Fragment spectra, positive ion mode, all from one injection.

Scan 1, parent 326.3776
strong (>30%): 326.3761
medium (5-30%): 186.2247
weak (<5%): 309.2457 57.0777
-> Tentatively Didecyl-dimethylammonium, CCCCCCCCCC[N+](C)(C)CCCCCCCCCC or a related isomer (C22H48N, [M]+). RT 116 s.

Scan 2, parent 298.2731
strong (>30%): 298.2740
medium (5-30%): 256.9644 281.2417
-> Best ion formula, uncertain: C18H36NO2+. This scan alone may not settle the call. RT 116 s.

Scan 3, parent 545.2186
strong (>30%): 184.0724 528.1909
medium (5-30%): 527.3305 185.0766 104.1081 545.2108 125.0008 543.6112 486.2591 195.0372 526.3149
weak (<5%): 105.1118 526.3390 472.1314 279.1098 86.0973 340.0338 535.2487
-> Ranked ion formulas (unconfirmed): C28H34N4NaO4S+ (score 0.22, explains 59%). Mass differences fit NH3 to 528.1909. RT 79 s.

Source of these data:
Source: Homo sapiens
Sample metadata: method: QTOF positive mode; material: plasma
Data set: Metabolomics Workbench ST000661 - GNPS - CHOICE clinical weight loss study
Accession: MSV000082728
